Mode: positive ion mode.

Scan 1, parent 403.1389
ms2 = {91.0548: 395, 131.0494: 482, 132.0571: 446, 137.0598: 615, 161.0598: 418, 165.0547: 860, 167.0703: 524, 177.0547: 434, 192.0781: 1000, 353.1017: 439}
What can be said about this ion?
Tentatively Bilagrewin, COc1cc(C2Oc3cc(C=CC=O)cc(OC)c3OC2CO)cc(OC)c1O or a related isomer (C21H22O8, [M+H]+). Class: Benzodioxanes. (p = 0.52). CE 27.5.
Ranked candidates for C21H22O8 [M+H]+: Bilagrewin, COc1cc(C2Oc3cc(C=CC=O)cc(OC)c3OC2CO)cc(OC)c1O (24%); not listed (76%)
Fragment ions: m/z 91.0548 C7H7+; m/z 131.0494 C9H7O+; m/z 132.0571 C9H8O+•; m/z 137.0598 C8H9O2+; m/z 161.0598 C10H9O2+; m/z 165.0547 C9H9O3+; m/z 167.0703 C9H11O3+; m/z 177.0547 C10H9O3+; m/z 192.0781 C11H12O3+•; m/z 353.1017 C20H17O6+ (loss of CH6O2)

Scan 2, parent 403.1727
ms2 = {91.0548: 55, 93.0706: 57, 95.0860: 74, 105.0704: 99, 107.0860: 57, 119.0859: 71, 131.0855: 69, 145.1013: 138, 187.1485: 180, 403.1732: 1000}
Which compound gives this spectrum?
Best ion formula, uncertain: C20H28NaO7+. (p = 0.89). CE 27.5.
Fragment ions: m/z 91.0548 C7H7+; m/z 93.0706 C7H9+; m/z 95.0860 C7H11+; m/z 105.0704 C8H9+; m/z 107.0860 C8H11+; m/z 119.0859 C9H11+; m/z 131.0855 C10H11+; m/z 145.1013 C11H13+; m/z 187.1485 C14H19+; m/z 403.1732 C20H28NaO7+ (precursor)

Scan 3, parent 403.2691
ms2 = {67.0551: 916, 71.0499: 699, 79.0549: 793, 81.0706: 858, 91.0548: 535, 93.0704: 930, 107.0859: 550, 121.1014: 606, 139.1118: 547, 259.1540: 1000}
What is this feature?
A weak lead: MG 18:2;O3, C21H38O7, [M+H]+. (p = 0.68). CE 27.5.
Fragment ions: m/z 67.0551 C5H7+; m/z 71.0499 C4H7O+; m/z 79.0549 C6H7+; m/z 81.0706 C6H9+; m/z 91.0548 C7H7+; m/z 93.0704 C7H9+; m/z 107.0859 C8H11+; m/z 121.1014 C9H13+; m/z 139.1118 C9H15O+; m/z 259.1540 C13H23O5+

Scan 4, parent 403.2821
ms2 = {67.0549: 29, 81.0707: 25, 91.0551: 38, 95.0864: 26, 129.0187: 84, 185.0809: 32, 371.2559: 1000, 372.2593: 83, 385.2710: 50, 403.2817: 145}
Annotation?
Mass differences fit CH4O to 371.2559. Fragments with one fitting formula: 129.0187 C5H5O4+. Formula candidates: C23H40NaO4+ (score 0.26, explains 60%). CE 27.5.

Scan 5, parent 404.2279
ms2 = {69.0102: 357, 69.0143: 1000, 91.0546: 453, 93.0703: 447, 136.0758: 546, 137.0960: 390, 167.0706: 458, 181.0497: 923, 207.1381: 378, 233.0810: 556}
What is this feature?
Fragments with one fitting formula: 137.0960 C9H13O+, 136.0758 C8H10NO+, 93.0703 C7H9+, 91.0546 C7H7+. CE 27.5.

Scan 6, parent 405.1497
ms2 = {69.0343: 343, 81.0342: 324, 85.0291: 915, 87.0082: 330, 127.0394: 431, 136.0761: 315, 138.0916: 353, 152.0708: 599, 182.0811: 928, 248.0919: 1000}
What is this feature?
Likely formula C16H21NO10 ([M+NH4]+, ion C16H25N2O10+). (p = 0.74). CE 27.5.
Fragment ions: m/z 69.0343 C4H5O+; m/z 81.0342 C5H5O+; m/z 85.0291 C4H5O2+; m/z 87.0082 C3H3O3+; m/z 127.0394 C6H7O3+; m/z 136.0761 C8H10NO+; m/z 138.0916 C8H12NO+; m/z 152.0708 C8H10NO2+; m/z 182.0811 C9H12NO3+; m/z 248.0919 C13H14NO4+

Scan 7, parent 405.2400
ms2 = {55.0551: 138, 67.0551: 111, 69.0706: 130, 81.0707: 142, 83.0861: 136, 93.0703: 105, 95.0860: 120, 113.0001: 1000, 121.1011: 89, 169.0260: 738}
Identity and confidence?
Fragments with one fitting formula: 121.1011 C9H13+, 95.0860 C7H11+, 93.0703 C7H9+, 83.0861 C6H11+. Formula candidates: C20H38O6P+ (score 0.40, explains 65%). CE 27.5.

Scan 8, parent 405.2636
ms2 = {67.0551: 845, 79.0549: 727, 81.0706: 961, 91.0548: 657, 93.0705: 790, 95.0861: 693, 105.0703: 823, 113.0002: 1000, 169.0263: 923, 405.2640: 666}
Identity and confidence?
Likely formula C24H36O5 ([M+H]+, ion C24H37O5+). (p = 0.74). CE 27.5.
Fragment ions: m/z 67.0551 C5H7+; m/z 79.0549 C6H7+; m/z 81.0706 C6H9+; m/z 91.0548 C7H7+; m/z 93.0705 C7H9+; m/z 95.0861 C7H11+; m/z 105.0703 C8H9+; m/z 405.2640 C24H37O5+ (precursor)

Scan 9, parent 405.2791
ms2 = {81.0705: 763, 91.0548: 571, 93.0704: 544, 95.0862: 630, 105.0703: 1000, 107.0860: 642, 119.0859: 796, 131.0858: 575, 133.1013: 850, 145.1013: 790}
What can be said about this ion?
Formula candidates: C28H37O2+ (score 0.89, explains 92%). If C28H37O2+: fragment formulas: 145.1013 C11H13+, 133.1013 C10H13+, 131.0858 C10H11+, 119.0859 C9H11+, 107.0860 C8H11+, 105.0703 C8H9+, 95.0862 C7H11+, 93.0704 C7H9+, 91.0548 C7H7+, 81.0705 C6H9+. CE 27.5.

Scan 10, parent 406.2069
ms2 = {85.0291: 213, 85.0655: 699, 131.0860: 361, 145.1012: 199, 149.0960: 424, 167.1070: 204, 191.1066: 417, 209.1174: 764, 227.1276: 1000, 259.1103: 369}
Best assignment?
[M+NH4]+ of C18H28O9; probably 12:4+3O fatty acyl hexoside, O=C(O)CC1CCC(=O)C1CC=CCCOC1OC(CO)C(O)C(O)C1O or a near isomer. Class: Fatty Acyls. (p = 0.70). CE 27.5.
Ranked candidates for C18H28O9 [M+NH4]+: 12:4+3O fatty acyl hexoside, O=C(O)CC1CCC(=O)C1CC=CCCOC1OC(CO)C(O)C(O)C1O (33%); beta-Glucopyranosyl-11-hydroxyjasmonic acid, CC(C=CCC1C(=O)CCC1CC(=O)O)OC1OC(CO)C(O)C(O)C1O (9%); O=C(O)CC1CCC(=O)C1CC=CCCOC1C(CO)OC(O)C(O)C1O (6%); CC(C=CCC1C(=O)CCC1CC(=O)O)OC1(O)C(CO)OCC(O)C1O (3%); not listed (49%)
Fragment ions: m/z 85.0291 C4H5O2+; m/z 85.0655 C5H9O+; m/z 131.0860 C10H11+; m/z 145.1012 C11H13+; m/z 149.0960 C10H13O+; m/z 167.1070 C10H15O2+; m/z 191.1066 C12H15O2+; m/z 209.1174 C12H17O3+; m/z 227.1276 C12H19O4+

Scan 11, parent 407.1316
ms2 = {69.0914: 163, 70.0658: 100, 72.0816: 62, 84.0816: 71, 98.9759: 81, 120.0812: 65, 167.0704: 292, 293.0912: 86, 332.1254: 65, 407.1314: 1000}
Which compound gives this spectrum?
Fragments with one fitting formula: 120.0812 C8H10N+. CE 27.5.

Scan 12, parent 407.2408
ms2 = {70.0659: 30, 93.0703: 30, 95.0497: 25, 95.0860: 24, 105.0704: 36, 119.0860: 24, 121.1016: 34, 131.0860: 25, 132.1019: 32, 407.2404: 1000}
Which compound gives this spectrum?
Fragments with one fitting formula: 132.1019 C6H14NO2+, 131.0860 C10H11+, 121.1016 C9H13+, 119.0860 C9H11+, 105.0704 C8H9+, 95.0860 C7H11+, 95.0497 C6H7O+, 93.0703 C7H9+. CE 27.5.

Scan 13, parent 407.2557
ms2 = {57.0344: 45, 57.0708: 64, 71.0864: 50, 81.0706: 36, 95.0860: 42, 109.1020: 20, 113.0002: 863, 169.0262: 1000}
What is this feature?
Likely formula C20H39O6P ([M+H]+, ion C20H40O6P+). Class: Glycerophospholipids. (p = 0.81). CE 27.5.
Ranked candidates: CCCCCCCCCCCCCCCC(=O)OCC1COP(=O)(OC)O1 as [M+H]+ (in silico) (16%); CCCCCCCCCCCCCCCC(=O)OCC(O)COP(=O)(O)OC as [M+H-H2O]+ (9%); not listed (75%)
Fragment ions: m/z 57.0344 C3H5O+; m/z 57.0708 C4H9+; m/z 71.0864 C5H11+; m/z 95.0860 C7H11+; m/z 113.0002 CH6O4P+; m/z 169.0262 C4H10O5P+

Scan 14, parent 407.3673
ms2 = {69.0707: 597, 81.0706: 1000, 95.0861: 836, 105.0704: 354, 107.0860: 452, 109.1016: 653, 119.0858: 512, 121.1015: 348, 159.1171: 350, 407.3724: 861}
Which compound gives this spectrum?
Formula candidates: C30H47+ (score 0.82, explains 85%). If C30H47+: peaks explained: 159.1171 C12H15+, 121.1015 C9H13+, 119.0858 C9H11+, 109.1016 C8H13+, 107.0860 C8H11+, 105.0704 C8H9+, 95.0861 C7H11+, 81.0706 C6H9+, 69.0707 C5H9+. CE 27.5.

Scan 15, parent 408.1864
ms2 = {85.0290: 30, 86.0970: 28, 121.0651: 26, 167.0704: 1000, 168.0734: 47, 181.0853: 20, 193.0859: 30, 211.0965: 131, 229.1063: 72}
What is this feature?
Tentatively COc1cc(CC(O)CO)cc(OC)c1OC1OC(CO)C(O)C(O)C1O or a related isomer (C17H26O10, [M+NH4]+). (p = 0.52). CE 27.5.
Ranked candidates for C17H26O10 [M+NH4]+: COc1cc(CC(O)CO)cc(OC)c1OC1OC(CO)C(O)C(O)C1O (52%); Todatriol glucoside, COc1cc(CC(O)COC2OC(CO)C(O)C(O)C2O)cc(O)c1OC (10%); COc1cc(CC(O)COC2OC(CO)C(O)C(O)C2O)cc(OC)c1O (6%); not listed (32%)
Fragment ions: m/z 167.0704 C9H11O3+; m/z 211.0965 C11H15O4+

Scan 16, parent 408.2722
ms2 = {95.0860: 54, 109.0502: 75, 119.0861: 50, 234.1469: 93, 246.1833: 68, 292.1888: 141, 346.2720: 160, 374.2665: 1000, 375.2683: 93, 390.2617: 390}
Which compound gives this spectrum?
Likely formula C21H39NO5 ([M+Na]+, ion C21H39NNaO5+). CE 27.5.

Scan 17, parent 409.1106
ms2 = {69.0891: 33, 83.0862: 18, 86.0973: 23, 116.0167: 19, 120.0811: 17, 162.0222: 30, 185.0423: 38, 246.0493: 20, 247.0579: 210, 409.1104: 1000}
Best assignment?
Mass differences fit C6H10O5 to 247.0579. Fragments with one fitting formula: 120.0811 C8H10N+, 83.0862 C6H11+. CE 27.5.

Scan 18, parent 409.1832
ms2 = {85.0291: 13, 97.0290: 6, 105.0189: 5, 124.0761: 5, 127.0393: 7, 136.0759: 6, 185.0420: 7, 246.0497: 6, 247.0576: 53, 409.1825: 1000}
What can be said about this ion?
Best ion formula, uncertain: C19H30NaO8+. (p = 0.58). CE 27.5.
Fragment ions: m/z 85.0291 C4H5O2+; m/z 97.0290 C5H5O2+; m/z 105.0189 C3H5O4+; m/z 127.0393 C6H7O3+; m/z 185.0420 C6H10NaO5+; m/z 247.0576 C11H12NaO5+; m/z 409.1825 C19H30NaO8+ (precursor)

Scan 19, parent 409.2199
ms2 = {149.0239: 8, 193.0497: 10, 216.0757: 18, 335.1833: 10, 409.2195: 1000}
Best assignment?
Best ion formula, uncertain: C20H34NaO7+. (p = 0.62). CE 27.5.
Fragment ions: m/z 149.0239 C8H5O3+; m/z 193.0497 C10H9O4+; m/z 335.1833 C17H28NaO5+ (loss of C3H6O2); m/z 409.2195 C20H34NaO7+ (precursor)

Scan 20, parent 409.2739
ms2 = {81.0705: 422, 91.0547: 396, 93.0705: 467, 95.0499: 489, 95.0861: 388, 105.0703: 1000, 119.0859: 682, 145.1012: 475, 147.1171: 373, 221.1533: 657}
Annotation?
Likely formula C27H36O3 ([M+H]+, ion C27H37O3+). (p = 0.80). CE 27.5.
Ranked candidates for C27H36O3 [M+H]+: Apo-10'-violaxanthal, CC(C=CC=O)=CC=CC=C(C)C=CC=C(C)C=CC12OC1(C)CC(O)CC2(C)C (23%); CC(C=CC=O)=CC=CC=C(C)C=CC=C(C)C1C=C2C(C)(C)CC(O)CC2(C)O1 (in silico) (5%); CC(=O)CCCC(C)(C)C(=O)C=CC(C)=CC=CC(C)=CC=CC=C(C)C=CC=O (3%); not listed (69%)
Fragment ions: m/z 81.0705 C6H9+; m/z 91.0547 C7H7+; m/z 93.0705 C7H9+; m/z 95.0499 C6H7O+; m/z 95.0861 C7H11+; m/z 105.0703 C8H9+; m/z 119.0859 C9H11+; m/z 145.1012 C11H13+; m/z 147.1171 C11H15+; m/z 221.1533 C14H21O2+

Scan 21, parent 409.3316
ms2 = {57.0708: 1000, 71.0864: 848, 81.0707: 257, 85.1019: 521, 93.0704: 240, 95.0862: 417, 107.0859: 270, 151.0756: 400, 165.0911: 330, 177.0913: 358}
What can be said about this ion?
Best ion formula, uncertain: C25H45O4+. This spectrum alone may not be enough to confirm it. (p = 0.57). CE 27.5.
Fragment ions: m/z 57.0708 C4H9+; m/z 71.0864 C5H11+; m/z 81.0707 C6H9+; m/z 85.1019 C6H13+; m/z 93.0704 C7H9+; m/z 95.0862 C7H11+; m/z 107.0859 C8H11+; m/z 151.0756 C9H11O2+; m/z 165.0911 C10H13O2+; m/z 177.0913 C11H13O2+

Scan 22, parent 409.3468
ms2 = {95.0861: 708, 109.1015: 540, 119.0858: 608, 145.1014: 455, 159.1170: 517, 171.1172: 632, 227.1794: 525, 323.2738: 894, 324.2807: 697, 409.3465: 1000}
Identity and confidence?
Best ion formula, uncertain: C29H45O+. (p = 0.77). CE 27.5.
Fragment ions: m/z 95.0861 C7H11+; m/z 109.1015 C8H13+; m/z 119.0858 C9H11+; m/z 145.1014 C11H13+; m/z 159.1170 C12H15+; m/z 171.1172 C13H15+; m/z 227.1794 C17H23+; m/z 323.2738 C24H35+ (loss of C5H10O); m/z 409.3465 C29H45O+ (precursor)

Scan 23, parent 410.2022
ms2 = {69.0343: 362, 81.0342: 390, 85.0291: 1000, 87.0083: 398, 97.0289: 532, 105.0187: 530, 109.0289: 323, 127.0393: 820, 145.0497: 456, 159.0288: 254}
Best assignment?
Likely formula C17H28O10 ([M+NH4]+, ion C17H32NO10+). (p = 0.88). CE 27.5.
Ranked candidates for C17H28O10 [M+NH4]+: CCCCCCCC(=O)OC1OC(COC(=O)CC(=O)O)C(O)C(O)C1O (in silico) (19%); not listed (81%)
Fragment ions: m/z 69.0343 C4H5O+; m/z 81.0342 C5H5O+; m/z 85.0291 C4H5O2+; m/z 87.0083 C3H3O3+; m/z 97.0289 C5H5O2+; m/z 105.0187 C3H5O4+; m/z 109.0289 C6H5O2+; m/z 127.0393 C6H7O3+; m/z 145.0497 C6H9O4+; m/z 159.0288 C6H7O5+

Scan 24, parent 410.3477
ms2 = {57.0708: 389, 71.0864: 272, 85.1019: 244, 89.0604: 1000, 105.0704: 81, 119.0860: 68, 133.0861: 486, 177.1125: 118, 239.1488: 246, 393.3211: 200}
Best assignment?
Tentatively 2-[2-[2-[2-(2-undecoxyethoxy)ethoxy]ethoxy]ethoxy]ethanol, CCCCCCCCCCCOCCOCCOCCOCCOCCO or a related isomer (C21H44O6, [M+NH4]+). Class: Organooxygen compounds. (p = 0.55). CE 27.5.
Ranked candidates for C21H44O6 [M+NH4]+: 2-[2-[2-[2-(2-undecoxyethoxy)ethoxy]ethoxy]ethoxy]ethanol, CCCCCCCCCCCOCCOCCOCCOCCOCCO (55%); CC(C)CCCCCCCCOCCOCCOCCOCCOCCO (6%); CCCCCCCC(C)CCOCCOCCOCCOCCOCCO (5%); CCC(C)CCCCCCCOCCOCCOCCOCCOCCO (5%); not listed (29%)
Fragment ions: m/z 57.0708 C4H9+; m/z 71.0864 C5H11+; m/z 85.1019 C6H13+; m/z 105.0704 C8H9+; m/z 119.0860 C9H11+; m/z 239.1488 C10H23O6+; m/z 393.3211 C21H45O6+ (loss of NH3)

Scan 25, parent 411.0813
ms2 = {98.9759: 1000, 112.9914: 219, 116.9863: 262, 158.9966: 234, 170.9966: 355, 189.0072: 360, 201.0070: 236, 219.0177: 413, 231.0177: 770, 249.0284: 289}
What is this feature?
Reads as calcium adduct ion (CaC13H23O12+). (p = 0.82). CE 27.5.

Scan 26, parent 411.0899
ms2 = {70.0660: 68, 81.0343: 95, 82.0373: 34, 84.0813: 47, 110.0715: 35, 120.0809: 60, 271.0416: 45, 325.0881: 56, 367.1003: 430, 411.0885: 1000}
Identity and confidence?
Mass differences fit CO2 to 367.1003. Fragments with one fitting formula: 120.0809 C8H10N+, 110.0715 C5H8N3+, 84.0813 C5H10N+. CE 27.5.

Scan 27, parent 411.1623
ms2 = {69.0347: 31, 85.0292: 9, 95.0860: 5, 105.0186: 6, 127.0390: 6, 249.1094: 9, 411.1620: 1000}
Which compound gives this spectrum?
Mass differences fit C6H10O5 to 249.1094. Fragments with one fitting formula: 127.0390 C6H7O3+, 105.0186 C3H5O4+, 95.0860 C7H11+. CE 27.5.

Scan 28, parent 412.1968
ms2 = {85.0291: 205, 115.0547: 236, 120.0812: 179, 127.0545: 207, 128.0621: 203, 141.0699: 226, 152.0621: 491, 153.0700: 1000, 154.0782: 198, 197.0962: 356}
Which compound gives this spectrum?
Best ion formula, uncertain: C20H30NO8+. (p = 0.79). CE 27.5.
Fragment ions: m/z 85.0291 C4H5O2+; m/z 115.0547 C9H7+; m/z 127.0545 C10H7+; m/z 128.0621 C10H8+•; m/z 141.0699 C11H9+; m/z 152.0621 C12H8+•; m/z 153.0700 C12H9+; m/z 154.0782 C12H10+•; m/z 197.0962 C14H13O+

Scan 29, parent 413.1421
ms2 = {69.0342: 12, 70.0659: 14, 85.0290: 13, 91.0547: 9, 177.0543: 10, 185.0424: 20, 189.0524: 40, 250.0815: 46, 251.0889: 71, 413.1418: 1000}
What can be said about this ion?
Mass differences fit C6H10O5 to 251.0889. Fragments with one fitting formula: 91.0547 C7H7+, 85.0290 C4H5O2+, 69.0342 C4H5O+. CE 27.5.

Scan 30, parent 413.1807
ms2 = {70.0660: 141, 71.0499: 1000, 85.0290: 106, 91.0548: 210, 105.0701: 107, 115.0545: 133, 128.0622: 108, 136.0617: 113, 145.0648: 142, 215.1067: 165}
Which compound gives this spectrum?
Fragments with one fitting formula: 136.0617 C5H6N5+, 115.0545 C9H7+, 105.0701 C8H9+, 91.0548 C7H7+, 85.0290 C4H5O2+. CE 27.5.

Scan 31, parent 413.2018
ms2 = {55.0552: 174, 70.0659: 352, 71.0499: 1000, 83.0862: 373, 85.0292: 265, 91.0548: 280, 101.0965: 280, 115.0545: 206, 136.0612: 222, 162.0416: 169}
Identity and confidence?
Fragments with one fitting formula: 162.0416 C6H4N5O+, 115.0545 C9H7+, 101.0965 C6H13O+, 91.0548 C7H7+, 83.0862 C6H11+. CE 27.5.

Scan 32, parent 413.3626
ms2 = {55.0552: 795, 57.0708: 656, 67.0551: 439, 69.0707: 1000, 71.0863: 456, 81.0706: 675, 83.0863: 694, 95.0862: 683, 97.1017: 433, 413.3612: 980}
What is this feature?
Ion formula C25H49O4+; adduct and structure open. (p = 1.00). CE 27.5.
Fragment ions: m/z 55.0552 C4H7+; m/z 57.0708 C4H9+; m/z 67.0551 C5H7+; m/z 69.0707 C5H9+; m/z 71.0863 C5H11+; m/z 81.0706 C6H9+; m/z 83.0863 C6H11+; m/z 95.0862 C7H11+; m/z 97.1017 C7H13+; m/z 413.3612 C25H49O4+ (precursor)

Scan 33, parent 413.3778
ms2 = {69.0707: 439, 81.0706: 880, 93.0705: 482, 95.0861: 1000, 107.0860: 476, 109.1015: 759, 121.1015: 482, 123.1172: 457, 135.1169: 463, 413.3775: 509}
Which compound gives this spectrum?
Likely formula C29H48O ([M+H]+, ion C29H49O+). Class: Steroids and steroid derivatives. (p = 0.85). CE 27.5.
Fragment ions: m/z 69.0707 C5H9+; m/z 81.0706 C6H9+; m/z 93.0705 C7H9+; m/z 95.0861 C7H11+; m/z 107.0860 C8H11+; m/z 109.1015 C8H13+; m/z 121.1015 C9H13+; m/z 123.1172 C9H15+; m/z 135.1169 C10H15+; m/z 413.3775 C29H49O+ (precursor)

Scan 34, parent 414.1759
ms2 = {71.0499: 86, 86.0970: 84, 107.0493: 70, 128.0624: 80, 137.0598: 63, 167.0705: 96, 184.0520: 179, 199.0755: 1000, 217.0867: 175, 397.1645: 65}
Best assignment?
Best ion formula, uncertain: C19H28NO9+. (p = 0.82). CE 27.5.
Fragment ions: m/z 71.0499 C4H7O+; m/z 107.0493 C7H7O+; m/z 137.0598 C8H9O2+; m/z 167.0705 C9H11O3+; m/z 184.0520 C12H8O2+•; m/z 199.0755 C13H11O2+; m/z 217.0867 C13H13O3+

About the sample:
Species named by the depositors: Platycodon grandiflorus
MS platform: Q Exactive
Data set: Reference metabolome of Platycodon grandiflorus, several tissues, redundant spectra removed
